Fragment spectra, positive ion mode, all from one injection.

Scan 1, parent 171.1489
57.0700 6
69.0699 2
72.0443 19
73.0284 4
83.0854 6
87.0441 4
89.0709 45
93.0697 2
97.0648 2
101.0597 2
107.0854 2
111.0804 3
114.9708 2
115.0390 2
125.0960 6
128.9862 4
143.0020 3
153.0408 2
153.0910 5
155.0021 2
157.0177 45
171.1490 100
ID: Tentative composition C9H19N2O+. Eluted at 10.6 min.
Annotated peaks: 171.1490: C9H19N2O+ precursor | 125.0960: C8H13O+ (CH6N2 lost) | 111.0804: C7H11O+ (C2H8N2 lost) | 107.0854: C8H11+ (CH8N2O lost) | 97.0648: C6H9O+ (C3H10N2 lost) | 89.0709: C3H9N2O+ (C6H10 lost) | 83.0854: C6H11+ (C3H8N2O lost) | 72.0443: C3H6NO+ (C6H13N lost) | 69.0699: C5H9+ (C4H10N2O lost) | 57.0700: C4H9+ (C5H10N2O lost)

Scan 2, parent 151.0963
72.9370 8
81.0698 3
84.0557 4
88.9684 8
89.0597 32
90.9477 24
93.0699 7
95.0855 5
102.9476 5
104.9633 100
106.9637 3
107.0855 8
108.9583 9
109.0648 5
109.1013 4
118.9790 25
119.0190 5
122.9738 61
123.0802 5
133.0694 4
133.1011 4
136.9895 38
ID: Ion C6H15O4+, likely [M+H]+ of C6H14O4; structure open. Much of the strong signal is not assigned to this ion. Eluted at 10.4 min.

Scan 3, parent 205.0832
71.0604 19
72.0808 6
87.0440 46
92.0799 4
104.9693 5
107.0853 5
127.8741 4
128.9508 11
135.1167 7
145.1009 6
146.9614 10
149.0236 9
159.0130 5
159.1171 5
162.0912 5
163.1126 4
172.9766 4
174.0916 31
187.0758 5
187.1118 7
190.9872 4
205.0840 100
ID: The ion is C10H14NaO3+. This ion alone may not settle the call. Eluted at 10.7 min.

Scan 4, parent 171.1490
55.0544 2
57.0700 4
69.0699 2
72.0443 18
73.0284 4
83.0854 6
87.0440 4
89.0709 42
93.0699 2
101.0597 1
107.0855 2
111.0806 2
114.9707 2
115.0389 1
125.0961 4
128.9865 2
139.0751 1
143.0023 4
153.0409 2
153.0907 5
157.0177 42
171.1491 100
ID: Tentative composition C9H19N2O+. Eluted at 10.4 min.
Annotated peaks: 171.1491: C9H19N2O+ precursor | 125.0961: C8H13O+ (CH6N2 lost) | 111.0806: C7H11O+ (C2H8N2 lost) | 107.0855: C8H11+ (CH8N2O lost) | 93.0699: C7H9+ (C2H10N2O lost) | 89.0709: C3H9N2O+ (C6H10 lost) | 83.0854: C6H11+ (C3H8N2O lost) | 72.0443: C3H6NO+ (C6H13N lost) | 69.0699: C5H9+ (C4H10N2O lost) | 57.0700: C4H9+ (C5H10N2O lost)

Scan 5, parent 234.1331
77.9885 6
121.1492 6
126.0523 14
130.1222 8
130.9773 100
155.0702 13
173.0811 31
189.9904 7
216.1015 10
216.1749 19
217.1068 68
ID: The ion is C10H20NO5+. This scan alone may not settle the call. Eluted at 10.6 min.

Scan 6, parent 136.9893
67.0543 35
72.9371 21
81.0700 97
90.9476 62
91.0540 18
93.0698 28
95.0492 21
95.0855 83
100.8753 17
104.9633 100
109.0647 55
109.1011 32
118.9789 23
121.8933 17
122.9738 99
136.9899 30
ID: Reads as iron adduct ion (FeC2H9O3+). Eluted at 10.5 min.

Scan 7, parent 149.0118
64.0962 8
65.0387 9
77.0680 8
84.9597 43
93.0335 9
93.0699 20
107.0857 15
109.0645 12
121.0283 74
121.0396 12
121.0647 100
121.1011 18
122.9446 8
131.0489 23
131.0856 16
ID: Unknown. Eluted at 10.5 min.

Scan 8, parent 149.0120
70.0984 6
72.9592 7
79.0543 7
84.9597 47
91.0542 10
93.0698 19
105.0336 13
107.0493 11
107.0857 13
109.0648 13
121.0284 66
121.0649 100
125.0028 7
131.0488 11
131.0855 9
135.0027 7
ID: No confident match or formula. Eluted at 10.6 min.

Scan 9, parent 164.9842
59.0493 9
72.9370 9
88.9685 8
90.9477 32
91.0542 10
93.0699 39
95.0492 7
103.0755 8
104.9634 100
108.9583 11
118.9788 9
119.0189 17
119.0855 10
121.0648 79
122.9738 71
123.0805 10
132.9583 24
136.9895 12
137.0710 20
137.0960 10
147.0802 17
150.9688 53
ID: Reads as iron adduct ion (FeC3H9O4+). Eluted at 10.6 min.

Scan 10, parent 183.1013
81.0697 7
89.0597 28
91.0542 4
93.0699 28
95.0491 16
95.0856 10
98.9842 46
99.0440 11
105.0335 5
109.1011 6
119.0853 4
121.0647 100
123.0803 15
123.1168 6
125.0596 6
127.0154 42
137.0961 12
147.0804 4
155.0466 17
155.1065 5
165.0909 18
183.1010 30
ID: Ion C10H15O3+, likely [M+H]+ of C10H14O3; structure open. Eluted at 10.6 min.
Annotated peaks: 183.1010: C10H15O3+ precursor | 165.0909: C10H13O2+ (H2O lost) | 155.1065: C9H15O2+ (CO lost) | 147.0804: C10H11O+ (2 H2O lost) | 137.0961: C9H13O+ (CH2O2 lost) | 125.0596: C7H9O2+ (C3H6O lost) | 123.0803: C8H11O+ (C2H4O2 lost) | 121.0647: C8H9O+ (C2H6O2 lost) | 119.0853: C9H11+ (CH2O2 + H2O lost) | 109.1011: C8H13+ (C2H2O3 lost) | 105.0335: C7H5O+ (C3H10O2 lost) | 99.0440: C5H7O2+ (C5H8O lost) | 95.0856: C7H11+ (C3H4O3 lost) | 95.0491: C6H7O+ (C4H8O2 lost) | 93.0699: C7H9+ (C3H6O3 lost) | 91.0542: C7H7+ (C3H8O3 lost) | 89.0597: C4H9O2+ (C6H6O lost) | 81.0697: C6H9+ (C4H6O3 lost)
Possible structures for C10H14O3 [M+H]+ (probability): 2-(2-phenoxyethoxy)ethanol, OCCOCCOc1ccccc1 0.22 | other 0.78

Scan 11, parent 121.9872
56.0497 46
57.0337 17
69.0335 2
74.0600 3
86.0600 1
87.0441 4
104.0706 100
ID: Unassigned. Eluted at 10.6 min.

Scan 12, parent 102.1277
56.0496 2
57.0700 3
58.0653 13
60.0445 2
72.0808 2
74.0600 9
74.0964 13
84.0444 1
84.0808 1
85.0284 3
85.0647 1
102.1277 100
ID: Tentatively Triethylamine, CCN(CC)CC (C6H15N, [M+H]+). Class: Organonitrogen compounds. Eluted at 10.6 min.
Annotated peaks: 102.1277: C6H16N+ precursor | 74.0964: C4H12N+ (C2H4 lost) | 72.0808: C4H10N+ (C2H6 lost) | 58.0653: C3H8N+ (C3H8 lost) | 57.0700: C4H9+ (C2H7N lost)
Possible structures for C6H15N [M+H]+ (probability): Triethylamine, CCN(CC)CC 0.56 | other 0.44

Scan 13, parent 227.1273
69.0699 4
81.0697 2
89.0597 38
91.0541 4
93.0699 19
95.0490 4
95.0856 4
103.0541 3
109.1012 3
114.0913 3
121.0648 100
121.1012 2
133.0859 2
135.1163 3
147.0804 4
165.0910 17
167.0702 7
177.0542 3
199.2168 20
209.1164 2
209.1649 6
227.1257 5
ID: Ion C12H19O4+, likely [M+H]+ of C12H18O4; structure open. Eluted at 10.6 min.
Annotated peaks: 227.1257: C12H19O4+ precursor | 167.0702: C9H11O3+ (C3H8O lost) | 165.0910: C10H13O2+ (C2H6O2 lost) | 121.0648: C8H9O+ (C4H10O3 lost) | 95.0490: C6H7O+ (C6H12O3 lost) | 93.0699: C7H9+ (C5H10O4 lost) | 91.0541: C7H7+ (C5H12O4 lost) | 89.0597: C4H9O2+ (C8H10O2 lost)
Possible structures for C12H18O4 [M+H]+ (probability): 2-[2-(2-phenoxyethoxy)ethoxy]ethanol, OCCOCCOCCOc1ccccc1 0.42 | other 0.58

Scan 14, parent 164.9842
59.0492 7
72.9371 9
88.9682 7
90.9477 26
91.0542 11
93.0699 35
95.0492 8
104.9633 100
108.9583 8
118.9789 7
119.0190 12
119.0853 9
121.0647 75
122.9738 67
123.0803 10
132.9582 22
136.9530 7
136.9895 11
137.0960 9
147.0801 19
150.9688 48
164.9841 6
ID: Reads as iron adduct ion (FeC3H9O4+). Eluted at 10.4 min.

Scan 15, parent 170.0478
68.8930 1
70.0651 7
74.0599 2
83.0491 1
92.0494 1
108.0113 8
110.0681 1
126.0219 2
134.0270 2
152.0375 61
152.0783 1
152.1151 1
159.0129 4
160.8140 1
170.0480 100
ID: Tentatively 2-(2-hydroxyethylamino)ethanesulfonic acid, O=S(=O)(O)CCNCCO (C4H11NO4S, [M+H]+). Class: Organic sulfonic acids and derivatives. Eluted at 10.4 min.
Annotated peaks: 170.0480: C4H12NO4S+ precursor | 152.0375: C4H10NO3S+ (H2O lost) | 108.0113: C2H6NO2S+ (C2H6O2 lost) | 70.0651: C4H8N+ (H4O4S lost)
Possible structures for C4H11NO4S [M+H]+ (probability): 2-(2-hydroxyethylamino)ethanesulfonic acid, O=S(=O)(O)CCNCCO 0.58 | other 0.42

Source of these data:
MS platform: Q Exactive HF
Material: river surface water
Method: LC-HRMS Q Exactive HF, positive mode
Setting: river, Luxembourg monitoring
Extract: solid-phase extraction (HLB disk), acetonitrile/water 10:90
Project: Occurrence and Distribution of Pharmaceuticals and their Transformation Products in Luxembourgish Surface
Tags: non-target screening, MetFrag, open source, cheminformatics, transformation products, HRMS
